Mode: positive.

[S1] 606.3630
121.1010 228 C9H13+
123.0804 501
137.0961 677 C9H13O+
149.0964 259 C10H13O+
179.1065 244 C11H15O2+
215.1430 258 C15H19O+
217.1228 215 C14H17O2+
243.1380 513 C16H19O2+
275.1641 999 C17H23O3+
293.1745 428 C17H25O4+
Assignment: Ion formula probably C33H52NO9+. Confidence 0.85. Eluted at 346 s.

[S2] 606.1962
295.0964 703 C18H15O4+
363.1015 421 C25H15O3+
377.1167 541 C26H17O3+
381.1122 545 C25H17O4+
391.0965 999
409.1061 435 C26H17O5+
433.1068 628
437.1380 665 C28H21O5+
451.1172 430
469.1284 735 C28H21O7+
Assignment: Ion formula probably C32H32NO11+. Confidence 0.66. Eluted at 323 s.

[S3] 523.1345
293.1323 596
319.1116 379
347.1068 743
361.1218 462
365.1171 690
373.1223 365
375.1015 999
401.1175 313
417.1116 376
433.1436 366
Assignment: Ranked ion formulas (unconfirmed): C29H24NaO8+ 0.13. Eluted at 402 s.

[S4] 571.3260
121.1010 286 C9H13+
123.0804 999
137.0961 550 C9H13O+
149.0963 342 C10H13O+
161.0962 251 C11H13O+
179.1065 283 C11H15O2+
217.1227 352 C14H17O2+
243.1380 447 C16H19O2+
275.1642 526 C17H23O3+
415.2477 574 C25H35O5+
Assignment: Ion formula probably C33H47O8+. Confidence 0.57. Eluted at 304 s.

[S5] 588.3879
121.1011 184 C9H13+
123.0805 175
125.0597 999 C7H9O2+
127.0753 196 C7H11O2+
159.1169 198 C12H15+
173.1328 220 C13H17+
403.2999 229
431.2933 194
449.3046 224
463.3198 213 C31H43O3+
Assignment: Ion formula probably C34H54NO7+. Confidence 0.56. Eluted at 380 s.

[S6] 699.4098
113.0596 661 C6H9O2+
123.0803 45
127.0753 999 C7H11O2+
155.0702 210 C8H11O3+
201.0755 277 C9H13O5+
217.1585 104 C15H21O+
335.2375 61 C24H31O+
337.2525 45 C24H33O+
353.2473 221 C24H33O2+
355.2630 175 C24H35O2+
Assignment: Ion formula probably C40H59O10+. Confidence 0.50. Eluted at 397 s.

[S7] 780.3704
143.0815 226 C6H11N2O2+
249.1597 405 C14H21N2O2+
332.1396 220 C20H18N3O2+
445.2233 233
474.2500 330
504.2242 400 C27H30N5O5+
620.2876 286
648.2814 999 C37H38N5O6+
667.2872 290 C36H39N6O7+
693.3031 521 C38H41N6O7+ (loss of C4H9NO)
Assignment: C42H50N7O8+; most likely C42H49N7O8 as [M+H]+. No structure assigned. Likely class: Carboxylic acids and derivatives. Confidence 0.79. Eluted at 279 s.

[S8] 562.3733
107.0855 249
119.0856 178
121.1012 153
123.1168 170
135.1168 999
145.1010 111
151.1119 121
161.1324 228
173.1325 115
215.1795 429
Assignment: Ranked ion formulas (unconfirmed): C32H52NO7+ 0.82. Assuming C32H52NO7+: assigned ions: 215.1795 C16H23+, 173.1325 C13H17+, 161.1324 C12H17+, 151.1119 C10H15O+, 145.1010 C11H13+, 135.1168 C10H15+, 123.1168 C9H15+, 121.1012 C9H13+, 119.0856 C9H11+, 107.0855 C8H11+. Eluted at 335 s.

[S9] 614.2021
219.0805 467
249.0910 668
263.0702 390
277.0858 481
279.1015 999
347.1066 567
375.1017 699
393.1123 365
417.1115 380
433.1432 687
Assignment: Ranked ion formulas (unconfirmed): C34H32NO10+ 0.47. Eluted at 401 s.

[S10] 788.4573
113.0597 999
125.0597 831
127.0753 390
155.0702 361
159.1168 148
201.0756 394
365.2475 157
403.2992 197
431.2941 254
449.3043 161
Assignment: Small ions: 159.1168 C12H15+. Eluted at 380 s.

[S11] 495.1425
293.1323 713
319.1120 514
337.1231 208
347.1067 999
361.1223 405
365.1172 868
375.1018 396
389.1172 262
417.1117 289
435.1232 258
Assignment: Mass differences fit C2H4O2 to 435.1232, C6H8O6 to 319.1120. Ranked ion formulas (unconfirmed): C22H27N2O9S+ 0.12. Eluted at 402 s.

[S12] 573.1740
219.0804 478 C16H11O+
249.0909 675 C17H13O2+
263.0702 375 C17H11O3+
277.0858 448 C18H13O3+
279.1015 999 C18H15O3+
319.1118 358 C24H15O+
347.1066 770 C25H15O2+
375.1015 801 C26H15O3+
417.1120 404
433.1433 535 C29H21O4+
Assignment: Ion formula probably C32H29O10+. Another ion of the same compound would help confirm this. Confidence 0.56. Eluted at 400 s.

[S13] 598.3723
493.3289 999
494.3322 189
519.3442 186 C32H48NaO4+ (loss of CH5NO3)
537.3542 52 C32H50NaO5+ (loss of CH3NO2)
598.3718 280 C33H53NNaO7+ (precursor)
Assignment: Ion formula probably C33H53NNaO7+. Another ion of the same compound would help confirm this. Confidence 0.89. Eluted at 348 s.

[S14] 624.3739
123.0804 338
137.0961 728 C9H13O+
163.1118 127 C11H15O+
217.1223 149 C14H17O2+
243.1379 350 C16H19O2+
261.1485 178 C16H21O3+
275.1641 999 C17H23O3+
293.1746 564 C17H25O4+
415.2477 298 C25H35O5+
535.3057 141 C33H43O6+ (loss of H11NO4)
Assignment: C33H54NO10+; most likely C33H50O10 as [M+NH4]+. No structure assigned. Confidence 0.86. Eluted at 303 s.

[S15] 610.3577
109.0648 560 C7H9O+
123.0804 396
137.0961 710 C9H13O+
165.0910 240 C10H13O2+
229.1222 351 C15H17O2+
243.1381 362 C16H19O2+
261.1483 794 C16H21O3+
275.1640 999 C17H23O3+
293.1747 659 C17H25O4+
401.2319 300 C24H33O5+
Assignment: Ion formula probably C32H52NO10+. Confidence 0.80. Eluted at 276 s.

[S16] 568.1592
191.0853 517 C15H11+
219.0803 497 C16H11O+
235.0752 418 C16H11O2+
263.0701 999 C17H11O3+
265.0857 989 C17H13O3+
347.1065 818 C25H15O2+
361.1220 448 C26H17O2+
365.1171 583 C25H17O3+
375.1013 670 C26H15O3+
393.1118 577 C26H17O4+
Assignment: Ion formula probably C32H26NO9+. Another ion of the same compound would help confirm this. Confidence 0.81. Eluted at 388 s.

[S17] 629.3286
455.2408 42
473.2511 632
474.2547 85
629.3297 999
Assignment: Ion formula probably C33H50NaO10+. Confidence 0.58. Eluted at 304 s.

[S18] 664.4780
126.0549 94 C6H8NO2+
138.0549 559 C7H8NO2+
144.0655 89 C6H10NO3+
149.1326 49 C11H17+
168.0655 343 C8H10NO3+
186.0761 458 C8H12NO4+
204.0867 999 C8H14NO5+
222.0971 55 C8H16NO6+
369.3513 46 C27H45+
Assignment: C38H66NO8+; most likely C38H65NO8 as [M+H]+. No structure assigned. Confidence 0.81. Eluted at 347 s.

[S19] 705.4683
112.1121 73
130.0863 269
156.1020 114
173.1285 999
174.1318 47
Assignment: Small ions: 156.1020 C8H14NO2+, 112.1121 C7H14N+. Ranked ion formulas (unconfirmed): C39H65N2O9+ 0.30. Eluted at 318 s.

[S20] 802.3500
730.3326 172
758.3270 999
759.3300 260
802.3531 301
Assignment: Ion formula probably C42H49N7NaO8+. Another ion of the same compound would help confirm this. Confidence 0.69. Eluted at 271 s.

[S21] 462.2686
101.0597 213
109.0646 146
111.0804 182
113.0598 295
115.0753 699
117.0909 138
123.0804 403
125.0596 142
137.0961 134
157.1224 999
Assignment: Ranked ion formulas (unconfirmed): C22H40NO9+ 0.64. If right, neutral C22H36O9, [M+NH4]+. Assuming C22H40NO9+: peaks explained: 157.1224 C9H17O2+, 137.0961 C9H13O+, 125.0596 C7H9O2+, 117.0909 C6H13O2+, 115.0753 C6H11O2+, 113.0598 C6H9O2+, 111.0804 C7H11O+, 109.0646 C7H9O+, 101.0597 C5H9O2+. Eluted at 389 s.

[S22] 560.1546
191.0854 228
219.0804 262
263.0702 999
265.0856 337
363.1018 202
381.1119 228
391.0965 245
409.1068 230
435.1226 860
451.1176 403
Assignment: Ranked ion formulas (unconfirmed): C30H26NO10+ 0.56; C22H30N3O12S+ 0.21. Assuming C30H26NO10+: fragment formulas: 451.1176 C28H19O6+, 435.1226 C28H19O5+, 409.1068 C26H17O5+, 391.0965 C26H15O4+, 381.1119 C25H17O4+, 363.1018 C25H15O3+, 265.0856 C17H13O3+, 263.0702 C17H11O3+, 219.0804 C16H11O+, 191.0854 C15H11+. Eluted at 341 s.

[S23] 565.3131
123.0804 78
179.0680 62 C8H12NaO3+
207.1375 57 C13H19O2+
365.2448 55 C23H34NaO2+
379.2242 86 C23H32NaO3+
409.2350 204 C24H34NaO4+
491.3131 149 C30H44NaO4+ (loss of C2H2O3)
521.3234 297 C31H46NaO5+ (loss of CO2)
535.3030 193 C31H44NaO6+ (loss of CH2O)
565.3135 999 C32H46NaO7+ (precursor)
Assignment: Ion formula probably C32H46NaO7+. Confidence 0.69. Eluted at 404 s.

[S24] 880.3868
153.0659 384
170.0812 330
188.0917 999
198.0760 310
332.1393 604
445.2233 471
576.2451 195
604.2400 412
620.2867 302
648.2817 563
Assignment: No confident match or formula. Eluted at 317 s.

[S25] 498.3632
101.0960 46 C6H13O+
115.0754 999 C6H11O2+
116.0787 46
117.0910 989 C6H13O2+
123.0415 55
123.0803 57
131.0704 107 C6H11O3+
173.1170 59 C9H17O3+
175.1329 391 C9H19O3+
233.1747 101 C12H25O4+
Assignment: C24H52NO9+; most likely C24H48O9 as [M+NH4]+. No structure assigned. Confidence 0.89. Eluted at 314 s.

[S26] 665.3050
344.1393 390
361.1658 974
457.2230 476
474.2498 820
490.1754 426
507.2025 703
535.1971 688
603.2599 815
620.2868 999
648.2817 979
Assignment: Ranked ion formulas (unconfirmed): C36H45N2O10+ 0.15. Eluted at 270 s.

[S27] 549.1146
101.0598 117 C5H9O2+
109.0647 104 C7H9O+
111.0804 115 C7H11O+
113.0598 118 C6H9O2+
123.0804 267
139.0753 100 C8H11O2+
269.0420 999 C13H10NaO5+
304.0705 99
505.1248 167 C29H22NaO7+ (loss of CO2)
549.1152 496 C30H22NaO9+ (precursor)
Assignment: C30H22NaO9+; most likely C30H22O9 as [M+Na]+. No structure assigned. Another ion of the same compound would help confirm this. Confidence 0.84. Eluted at 387 s.

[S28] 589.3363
123.0804 363
125.0597 145 C7H9O2+
137.0962 519 C9H13O+
149.0961 148 C10H13O+
179.1067 144 C11H15O2+
243.1379 524 C16H19O2+
275.1641 999 C17H23O3+
276.1675 146
293.1745 141 C17H25O4+
589.3350 251 C33H49O9+ (precursor)
Assignment: Ion formula probably C33H49O9+. Confidence 0.80. Eluted at 302 s.

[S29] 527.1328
191.0855 895 C15H11+
219.0805 683 C16H11O+
263.0703 853 C17H11O3+
265.0859 894 C17H13O3+
293.1323 478 C23H17+
347.1067 999 C25H15O2+
361.1221 659 C26H17O2+
375.1017 802 C26H15O3+
393.1121 585 C26H17O4+
417.1121 533 C28H17O4+
Assignment: C30H23O9+; most likely C30H22O9 as [M+H]+. No structure assigned. Confidence 0.90. Eluted at 387 s.

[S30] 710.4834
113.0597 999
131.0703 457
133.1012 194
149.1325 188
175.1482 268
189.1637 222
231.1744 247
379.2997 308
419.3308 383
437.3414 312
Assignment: Small ions: 149.1325 C11H17+, 133.1012 C10H13+, 131.0703 C6H11O3+. Eluted at 302 s.

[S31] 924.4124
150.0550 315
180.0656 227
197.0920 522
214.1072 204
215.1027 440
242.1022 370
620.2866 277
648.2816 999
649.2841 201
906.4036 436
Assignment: Mass differences fit H2O to 906.4036. Eluted at 307 s.

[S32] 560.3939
139.1117 512 C9H15O+
147.1168 599 C11H15+
159.1168 701 C12H15+
161.1325 497 C12H17+
173.1325 539 C13H17+
201.1638 626 C15H21+
217.1588 832 C15H21O+
377.2837 852
417.3153 999 C30H41O+
435.3259 992 C30H43O2+
Assignment: C33H54NO6+; most likely C33H50O6 as [M+NH4]+. No structure assigned. Confidence 0.86. Eluted at 306 s.

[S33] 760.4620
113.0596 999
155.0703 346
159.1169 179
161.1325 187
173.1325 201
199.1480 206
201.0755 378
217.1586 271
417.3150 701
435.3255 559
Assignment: Small ions: 173.1325 C13H17+, 161.1325 C12H17+, 159.1169 C12H15+. Eluted at 391 s.

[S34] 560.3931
121.1011 321 C9H13+
133.1012 299 C10H13+
159.1169 317 C12H15+
161.1325 328 C12H17+
173.1324 349 C13H17+
199.1481 336 C15H19+
217.1586 421 C15H21O+
231.1741 278 C16H23O+
417.3152 999 C30H41O+
435.3259 697 C30H43O2+
Assignment: C33H54NO6+; most likely C33H50O6 as [M+NH4]+. No structure assigned. Confidence 0.86. Eluted at 391 s.

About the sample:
Organism: Streptomyces sp.
Instrument: Q Exactive
This injection: method: C18 reversed phase, positive mode DDA, Q Exactive; material: culture extract; medium: ISP-2 agar; extract: methanol; time: 14 days
Project: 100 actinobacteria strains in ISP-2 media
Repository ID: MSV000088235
